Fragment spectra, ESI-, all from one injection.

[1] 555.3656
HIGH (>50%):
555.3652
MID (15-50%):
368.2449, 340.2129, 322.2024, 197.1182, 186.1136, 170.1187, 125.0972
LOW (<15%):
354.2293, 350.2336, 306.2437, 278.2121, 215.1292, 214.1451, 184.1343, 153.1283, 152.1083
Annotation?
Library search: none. Tentative formulas, best first: C29H51N2O8- 0.61. If C29H51N2O8-: main product ions: 368.2449 C20H34NO5-, 354.2293 C19H32NO5-, 350.2336 C20H32NO4-, 340.2129 C18H30NO5-, 322.2024 C18H28NO4-, 306.2437 C19H32NO2-, 278.2121 C17H28NO2-, 215.1292 C11H19O4-, 214.1451 C11H20NO3-, 197.1182 C11H17O3-, 186.1136 C9H16NO3-, 184.1343 C10H18NO2-, 170.1187 C9H16NO2-, 153.1283 C10H17O-, 152.1083 C9H14NO-, 125.0972 C8H13O-. CE 27.5.

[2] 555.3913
HIGH (>50%):
555.3908 [C31H55O8- (precursor)], 255.2331 [C16H31O2-], 225.1135 [C12H17O4-]
MID (15-50%):
243.1237 [C12H19O5-], 207.1028 [C12H15O3-], 99.0088 [C4H3O3-]
LOW (<15%):
317.1619 [C15H25O7-], 299.1493 [C15H23O6-], 199.1343 [C11H19O3-], 181.1237 [C11H17O2-], 163.1126 [C11H15O-], 125.0972 [C8H13O-]
Identity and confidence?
Ion formula probably C31H55O8-. CE 27.5.

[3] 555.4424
HIGH (>50%):
279.2327 [C18H31O2-]
LOW (<15%):
555.4402 [C36H59O4- (precursor)], 420.4441, 411.1356, 409.0980, 277.2166 [C18H29O2-], 275.2014 [C18H27O2-], 220.8047, 135.9552
Annotation?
C36H59O4-; most likely C36H60O4 as [M-H]-. No structure assigned. Class: Fatty Acyls. Confidence 0.92. CE 27.5.
Candidates for C36H60O4 [M-H]-, with the chance of each: 11% CCC=CCC=CCC=CCCCCCCCC(=O)OC(C=CCC=CCCCCC)CCCCCCC(=O)O; 89% something else

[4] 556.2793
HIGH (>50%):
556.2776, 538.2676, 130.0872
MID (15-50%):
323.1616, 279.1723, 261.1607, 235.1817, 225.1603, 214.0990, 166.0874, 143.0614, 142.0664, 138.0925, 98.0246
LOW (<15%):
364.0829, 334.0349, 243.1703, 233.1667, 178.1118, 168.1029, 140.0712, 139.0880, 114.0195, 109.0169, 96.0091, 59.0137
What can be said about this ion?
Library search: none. No confident formula. Fragments with one fitting formula: 143.0614 C9H7N2-, 142.0664 C10H8N-, 139.0880 C7H11N2O-, 138.0925 C8H12NO-, 130.0872 C6H12NO2-, 98.0246 C4H4NO2-, 96.0091 C4H2NO2-, 59.0137 C2H3O2-. CE 27.5.

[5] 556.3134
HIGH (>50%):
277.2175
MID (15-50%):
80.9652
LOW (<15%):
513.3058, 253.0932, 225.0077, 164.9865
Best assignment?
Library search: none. Tentative formulas, best first: C29H50NO5S2- 0.10. CE 27.5.

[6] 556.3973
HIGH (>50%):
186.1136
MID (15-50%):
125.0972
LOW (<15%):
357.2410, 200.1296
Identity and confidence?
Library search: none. Tentative formulas, best first: C29H54N3O7- 0.41. Fragments with one fitting formula: 125.0972 C8H13O-. CE 27.5.

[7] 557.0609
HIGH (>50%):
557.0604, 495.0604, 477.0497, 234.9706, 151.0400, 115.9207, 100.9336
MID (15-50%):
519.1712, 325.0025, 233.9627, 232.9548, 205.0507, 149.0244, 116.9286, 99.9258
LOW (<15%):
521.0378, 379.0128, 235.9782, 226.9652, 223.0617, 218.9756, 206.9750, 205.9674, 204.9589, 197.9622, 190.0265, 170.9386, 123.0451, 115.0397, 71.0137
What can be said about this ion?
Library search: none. No confident formula. Mass differences fit C12H20O10 to 232.9548. Fragments with one fitting formula: 123.0451 C7H7O2-, 115.0397 C5H7O3-, 71.0137 C3H3O2-. CE 27.5.

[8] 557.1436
HIGH (>50%):
521.1670 [C25H29O12- (HCl lost)], 205.0507 [C11H9O4-]
MID (15-50%):
191.0353 [C10H7O4-], 190.0276 [C10H6O4-•]
LOW (<15%):
265.0706, 261.0766 [C14H13O5-], 223.0614 [C11H11O5-], 176.0114, 164.0478, 135.0451 [C8H7O2-], 113.0244 [C5H5O3-], 101.0242 [C4H5O3-], 89.0242 [C3H5O3-], 71.0137 [C3H3O2-], 59.0139 [C2H3O2-]
Best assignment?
Ion formula probably C25H30ClO12-. Confidence 0.83. CE 27.5.

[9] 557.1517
HIGH (>50%):
197.0456 [C9H9O5-]
MID (15-50%):
179.0350 [C9H7O4-], 135.0452 [C8H7O2-], 123.0452 [C7H7O2-], 72.9930 [C2HO3-]
LOW (<15%):
359.0989 [C15H19O10-]
Which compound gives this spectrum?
Ion formula probably C24H29O15-. Confidence 0.80. CE 27.5.

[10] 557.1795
HIGH (>50%):
557.1785 [C26H34ClO11- (precursor)]
MID (15-50%):
329.1403 [C19H21O5-], 161.0244 [C9H5O3-]
LOW (<15%):
521.2029 [C26H33O11- (HCl lost)], 459.1534, 425.1458 [C20H25O10-], 359.1514 [C20H23O6-], 226.1094, 174.0653, 163.0399 [C9H7O3-], 145.0298 [C9H5O2-], 135.0449 [C8H7O2-], 119.0496 [C8H7O-], 113.0247 [C5H5O3-], 105.0191 [C3H5O4-], 101.0242 [C4H5O3-], 98.9475, 89.0246 [C3H5O3-], 59.0139 [C2H3O2-], 58.9851, 58.9241
Annotation?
Ion formula probably C26H34ClO11-. Confidence 0.85. CE 27.5.
Candidates for C26H34O11 [M+Cl]-, with the chance of each: 18% Isolariciresinol 9'-O-glucoside, COc1cc(C2c3cc(O)c(OC)cc3CC(CO)C2COC2OC(CO)C(O)C(O)C2O)ccc1O; 17% Isolariciresinol 9-O-glucoside, COc1cc(C2c3cc(O)c(OC)cc3CC(COC3OC(CO)C(O)C(O)C3O)C2CO)ccc1O; 65% something else

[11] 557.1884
HIGH (>50%):
557.1876 [C25H33O14- (precursor)], 469.1714 [C22H29O11- (C3H4O3 lost)]
MID (15-50%):
289.1086 [C16H17O5-], 205.0509 [C11H9O4-], 101.0245 [C4H5O3-], 89.0244 [C3H5O3-], 59.0138 [C2H3O2-]
LOW (<15%):
454.1491, 321.0974 [C16H17O7-], 293.1034 [C15H17O6-], 274.0859, 223.0611 [C11H11O5-], 222.0539, 207.0299 [C10H7O5-], 190.0270, 183.0661 [C9H11O4-], 178.0636, 166.0272, 164.0476, 163.0404 [C9H7O3-], 135.0451 [C8H7O2-], 119.0350 [C4H7O4-], 113.0246 [C5H5O3-], 71.0138 [C3H3O2-]
What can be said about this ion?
Ion formula probably C25H33O14-. Confidence 0.84. CE 27.5.

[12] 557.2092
HIGH (>50%):
279.1087 [C11H19O8-], 89.0244 [C3H5O3-]
MID (15-50%):
119.0349 [C4H7O4-], 113.0244 [C5H5O3-], 101.0244 [C4H5O3-], 71.0138 [C3H3O2-], 59.0138 [C2H3O2-]
LOW (<15%):
359.0977, 197.0456 [C9H9O5-], 72.9928 [C2HO3-]
What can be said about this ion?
Ion formula probably C22H37O16-. Confidence 0.81. CE 27.5.

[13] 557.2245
HIGH (>50%):
193.0506 [C10H9O4-], 134.0374 [C8H6O2-•]
MID (15-50%):
557.2233 [C26H37O13- (precursor)], 497.2759, 89.0245 [C3H5O3-], 59.0138 [C2H3O2-]
LOW (<15%):
175.0404 [C10H7O3-], 160.0169, 149.0609 [C9H9O2-], 119.0349 [C4H7O4-], 113.0246 [C5H5O3-], 101.0244 [C4H5O3-], 71.0137 [C3H3O2-]
What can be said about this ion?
C26H37O13-; most likely C26H38O13 as [M-H]-. No structure assigned. Confidence 0.78. CE 27.5.

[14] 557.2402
HIGH (>50%):
557.2390 [C30H37O10- (precursor)], 509.2189 [C29H33O8- (CH4O2 lost)], 361.1662 [C20H25O6-], 165.0557 [C9H9O3-], 150.0323 [C8H6O3-•]
MID (15-50%):
539.2308 [C30H35O9- (H2O lost)], 497.2762, 346.1428 [C19H22O6-•], 335.2227 [C20H31O4-], 179.0718 [C10H11O3-], 149.0608 [C9H9O2-], 149.0246 [C8H5O3-], 133.0295 [C8H5O2-]
LOW (<15%):
521.2174 [C30H33O8- (2 H2O lost)], 415.1751 [C23H27O7-], 347.1502 [C19H23O6-], 195.0664 [C10H11O4-], 180.0429, 164.0478 [C9H8O3-•], 147.0450 [C9H7O2-], 134.0370, 122.0374 [C7H6O2-•], 121.0293 [C7H5O2-], 71.0136 [C3H3O2-], 59.0137 [C2H3O2-]
Which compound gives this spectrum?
[M-H]- of C30H38O10; a weak lead is COc1cc(CC(CO)C(CO)Cc2ccc(OC(CO)C(O)c3ccc(O)c(OC)c3)c(OC)c2)ccc1O or something close to it. Confidence 0.51. CE 27.5.
Candidates for C30H38O10 [M-H]-, with the chance of each: 28% COc1cc(CC(CO)C(CO)Cc2ccc(OC(CO)C(O)c3ccc(O)c(OC)c3)c(OC)c2)ccc1O; 72% something else

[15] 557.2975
HIGH (>50%):
557.2969 [C28H45O11- (precursor)], 267.1968 [C16H27O3-]
MID (15-50%):
293.1765 [C17H25O4-]
LOW (<15%):
275.1663 [C17H23O3-], 249.1864 [C16H25O2-], 113.0242 [C5H5O3-], 101.0244 [C4H5O3-], 89.0243 [C3H5O3-], 85.0294 [C4H5O2-], 73.0295 [C3H5O2-], 71.0137 [C3H3O2-], 59.0139 [C2H3O2-]
What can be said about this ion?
C28H45O11-; most likely C28H46O11 as [M-H]-. No structure assigned. Confidence 0.86. CE 27.5.

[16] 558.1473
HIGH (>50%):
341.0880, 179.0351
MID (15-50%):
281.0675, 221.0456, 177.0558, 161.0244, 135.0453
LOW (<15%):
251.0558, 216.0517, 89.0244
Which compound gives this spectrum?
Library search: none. Tentative formulas, best first: C23H28NO15- 0.88. The first would be C23H29NO15 as [M-H]-. If C23H28NO15-: fragments: 341.0880 C15H17O9-, 281.0675 C13H13O7-, 251.0558 C12H11O6-, 221.0456 C11H9O5-, 216.0517 C8H10NO6-, 179.0351 C9H7O4-, 177.0558 C10H9O3-, 161.0244 C9H5O3-, 135.0453 C8H7O2-, 89.0244 C3H5O3-. CE 27.5.

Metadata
Organism listed for the study: Coptis chinensis
Acquired on: Q Exactive
Data set: Reference metabolome of Coptis chinensis, several tissues, redundant spectra removed
